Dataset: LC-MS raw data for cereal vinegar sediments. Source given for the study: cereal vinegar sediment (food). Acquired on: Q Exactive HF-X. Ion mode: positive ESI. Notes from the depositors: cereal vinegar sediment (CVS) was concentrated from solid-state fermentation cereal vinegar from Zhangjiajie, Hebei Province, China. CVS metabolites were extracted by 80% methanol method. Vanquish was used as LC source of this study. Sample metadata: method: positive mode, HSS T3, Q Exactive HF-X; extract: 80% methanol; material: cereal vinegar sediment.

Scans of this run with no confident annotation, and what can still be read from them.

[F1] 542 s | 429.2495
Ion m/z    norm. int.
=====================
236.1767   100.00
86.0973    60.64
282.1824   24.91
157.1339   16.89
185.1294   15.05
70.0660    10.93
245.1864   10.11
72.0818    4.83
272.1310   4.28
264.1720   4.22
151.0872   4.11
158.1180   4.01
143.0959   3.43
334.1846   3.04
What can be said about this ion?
Low-mass fragments fit 157.1339 C8H17N2O+, 86.0973 C5H12N+, 70.0660 C4H8N+. Commonly read as 86.0973 (leucine or isoleucine immonium), though other structures fit. Ranked ion formulas (unconfirmed): C23H33N4O4+, score 0.34.

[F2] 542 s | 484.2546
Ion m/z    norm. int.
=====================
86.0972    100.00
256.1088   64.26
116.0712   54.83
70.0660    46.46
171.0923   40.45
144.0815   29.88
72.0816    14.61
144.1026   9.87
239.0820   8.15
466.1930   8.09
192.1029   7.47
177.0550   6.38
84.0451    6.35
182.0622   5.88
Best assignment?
Low-mass fragments fit 171.0923 C11H11N2+, 144.1026 C7H14NO2+, 144.0815 C10H10N+, 116.0712 C5H10NO2+, 86.0972 C5H12N+, 84.0451 C4H6NO+, 72.0816 C4H10N+, 70.0660 C4H8N+. Commonly read as 86.0972 (leucine or isoleucine immonium), 70.0660 (proline immonium), though other structures fit.

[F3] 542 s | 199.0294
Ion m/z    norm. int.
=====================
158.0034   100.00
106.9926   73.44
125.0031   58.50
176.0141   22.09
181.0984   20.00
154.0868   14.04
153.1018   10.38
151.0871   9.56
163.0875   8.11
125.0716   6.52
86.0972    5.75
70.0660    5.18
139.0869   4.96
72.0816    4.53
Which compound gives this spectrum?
Unknown.

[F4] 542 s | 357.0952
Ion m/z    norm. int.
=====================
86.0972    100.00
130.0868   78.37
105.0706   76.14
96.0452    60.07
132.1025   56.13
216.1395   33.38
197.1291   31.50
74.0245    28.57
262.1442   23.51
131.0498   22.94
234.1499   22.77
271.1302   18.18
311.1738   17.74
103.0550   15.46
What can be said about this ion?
Low-mass fragments fit 132.1025 C6H14NO2+, 130.0868 C6H12NO2+, 105.0706 C8H9+, 103.0550 C8H7+, 96.0452 C5H6NO+, 86.0972 C5H12N+, 74.0245 C2H4NO2+. Commonly read as 86.0972 (leucine or isoleucine immonium), though other structures fit.

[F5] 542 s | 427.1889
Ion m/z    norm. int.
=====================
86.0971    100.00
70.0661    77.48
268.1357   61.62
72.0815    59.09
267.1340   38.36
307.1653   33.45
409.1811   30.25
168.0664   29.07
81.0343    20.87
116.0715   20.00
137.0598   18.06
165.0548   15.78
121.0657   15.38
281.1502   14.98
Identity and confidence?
Mass differences fit H2O to 409.1811. Low-mass fragments fit 168.0664 C8H10NO3+, 121.0657 C8H9O+, 116.0715 C5H10NO2+, 86.0971 C5H12N+, 81.0343 C5H5O+, 72.0815 C4H10N+, 70.0661 C4H8N+. Commonly read as 86.0971 (leucine or isoleucine immonium), 70.0661 (proline immonium), though other structures fit.

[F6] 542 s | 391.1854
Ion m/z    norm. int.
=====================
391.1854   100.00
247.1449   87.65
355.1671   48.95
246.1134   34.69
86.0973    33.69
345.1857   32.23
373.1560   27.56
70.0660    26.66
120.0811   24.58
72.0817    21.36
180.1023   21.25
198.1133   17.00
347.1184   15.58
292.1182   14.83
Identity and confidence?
Mass differences fit 2 H2O to 355.1671. Low-mass fragments fit 120.0811 C8H10N+, 86.0973 C5H12N+, 72.0817 C4H10N+, 70.0660 C4H8N+. Commonly read as 120.0811 (phenylalanine immonium), 86.0973 (leucine or isoleucine immonium), 70.0660 (proline immonium), though other structures fit. Ranked ion formulas (unconfirmed): C20H27N2O6+, score 0.10.

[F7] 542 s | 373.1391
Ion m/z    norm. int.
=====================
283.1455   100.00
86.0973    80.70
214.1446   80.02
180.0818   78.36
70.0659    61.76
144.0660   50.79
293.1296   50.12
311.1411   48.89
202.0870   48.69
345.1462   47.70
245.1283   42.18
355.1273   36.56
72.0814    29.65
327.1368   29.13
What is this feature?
Best ion formula, uncertain: C19H21N2O6+.
Peak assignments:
  70.0659 C4H8N+
  72.0814 C4H10N+
  86.0973 C5H12N+
  144.0660 C6H10NO3+
  180.0818 C13H10N+
  202.0870 C12H12NO2+
  283.1455 C17H19N2O2+ loss of C2H2O4
  293.1296 C18H17N2O2+ loss of CH4O4
  311.1411 C18H19N2O3+ loss of CH2O3
  345.1462 C18H21N2O5+ loss of CO

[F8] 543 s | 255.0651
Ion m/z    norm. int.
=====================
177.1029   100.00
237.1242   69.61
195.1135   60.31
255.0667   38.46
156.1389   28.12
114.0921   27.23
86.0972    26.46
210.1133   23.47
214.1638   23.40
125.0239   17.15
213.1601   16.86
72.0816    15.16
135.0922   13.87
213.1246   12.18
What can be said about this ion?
Low-mass fragments fit 135.0922 C8H11N2+, 125.0239 C6H5O3+, 114.0921 C6H12NO+, 86.0972 C5H12N+, 72.0816 C4H10N+. Commonly read as 86.0972 (leucine or isoleucine immonium), though other structures fit.

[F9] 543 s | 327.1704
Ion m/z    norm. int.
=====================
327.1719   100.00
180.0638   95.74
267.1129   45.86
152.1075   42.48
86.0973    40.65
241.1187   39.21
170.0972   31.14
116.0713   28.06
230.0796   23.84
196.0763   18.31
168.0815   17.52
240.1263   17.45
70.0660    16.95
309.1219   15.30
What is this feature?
Low-mass fragments fit 170.0972 C12H12N+, 152.1075 C9H14NO+, 116.0713 C5H10NO2+, 86.0973 C5H12N+, 70.0660 C4H8N+. Commonly read as 86.0973 (leucine or isoleucine immonium), 70.0660 (proline immonium), though other structures fit.

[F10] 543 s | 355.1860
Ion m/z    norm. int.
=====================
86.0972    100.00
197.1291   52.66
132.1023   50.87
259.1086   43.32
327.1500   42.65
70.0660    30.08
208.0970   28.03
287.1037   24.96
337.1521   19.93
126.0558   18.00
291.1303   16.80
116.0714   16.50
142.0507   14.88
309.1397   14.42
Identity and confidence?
Best ion formula, uncertain: C17H27N2O6+. This scan alone may not settle the call.
Peak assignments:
  70.0660 C4H8N+
  86.0972 C5H12N+
  116.0714 C5H10NO2+
  126.0558 C6H8NO2+
  132.1023 C6H14NO2+
  142.0507 C6H8NO3+
  197.1291 C10H17N2O2+
  208.0970 C11H14NO3+
  259.1086 C14H15N2O3+ loss of C3H12O3

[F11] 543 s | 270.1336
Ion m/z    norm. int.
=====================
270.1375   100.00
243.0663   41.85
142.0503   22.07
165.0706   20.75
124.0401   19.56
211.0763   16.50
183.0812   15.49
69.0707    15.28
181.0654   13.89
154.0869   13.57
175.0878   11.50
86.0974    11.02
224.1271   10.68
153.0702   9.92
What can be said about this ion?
Reads as calcium adduct ion (CaC8H23N4O2Na+).

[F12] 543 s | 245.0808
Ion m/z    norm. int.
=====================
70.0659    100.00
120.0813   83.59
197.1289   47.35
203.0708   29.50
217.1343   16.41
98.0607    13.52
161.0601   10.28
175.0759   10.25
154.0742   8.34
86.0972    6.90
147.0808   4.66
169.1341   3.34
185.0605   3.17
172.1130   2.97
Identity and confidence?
Mass differences fit C2H2O to 203.0708. Low-mass fragments fit 98.0607 C5H8NO+, 86.0972 C5H12N+, 70.0659 C4H8N+. Commonly read as 70.0659 (proline immonium), though other structures fit.

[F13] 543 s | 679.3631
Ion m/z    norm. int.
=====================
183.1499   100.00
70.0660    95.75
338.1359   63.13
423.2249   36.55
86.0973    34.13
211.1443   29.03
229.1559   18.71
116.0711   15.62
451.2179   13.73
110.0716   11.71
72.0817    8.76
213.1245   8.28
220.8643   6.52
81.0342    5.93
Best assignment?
Low-mass fragments fit 116.0711 C5H10NO2+, 110.0716 C5H8N3+, 86.0973 C5H12N+, 81.0342 C5H5O+, 72.0817 C4H10N+, 70.0660 C4H8N+. Commonly read as 86.0973 (leucine or isoleucine immonium), 70.0660 (proline immonium), though other structures fit.

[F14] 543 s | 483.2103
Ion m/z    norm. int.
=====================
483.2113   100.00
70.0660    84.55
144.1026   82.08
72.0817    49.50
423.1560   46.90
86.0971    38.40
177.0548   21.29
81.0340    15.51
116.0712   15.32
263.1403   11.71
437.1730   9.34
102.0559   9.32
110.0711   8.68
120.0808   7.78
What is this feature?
Low-mass fragments fit 144.1026 C7H14NO2+, 120.0808 C8H10N+, 116.0712 C5H10NO2+, 102.0559 C4H8NO2+, 86.0971 C5H12N+, 81.0340 C5H5O+, 72.0817 C4H10N+, 70.0660 C4H8N+. Commonly read as 86.0971 (leucine or isoleucine immonium), 70.0660 (proline immonium), though other structures fit. Ranked ion formulas (unconfirmed): C24H32N2NaO7+, score 0.11.

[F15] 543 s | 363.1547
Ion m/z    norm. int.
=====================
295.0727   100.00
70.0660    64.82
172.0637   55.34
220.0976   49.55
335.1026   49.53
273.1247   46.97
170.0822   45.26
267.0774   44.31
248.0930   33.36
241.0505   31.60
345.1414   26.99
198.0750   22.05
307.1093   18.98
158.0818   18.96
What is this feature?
Best ion formula, uncertain: C18H23N2O6+. Another ion of the same compound would help confirm this.
Peak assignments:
  70.0660 C4H8N+
  158.0818 C7H12NO3+
  170.0822 C8H12NO3+
  172.0637 C10H8N2O+•
  220.0976 C12H14NO3+
  248.0930 C13H14NO4+
  267.0774 C15H11N2O3+ loss of C3H12O3
  273.1247 C15H17N2O3+ loss of C3H6O3
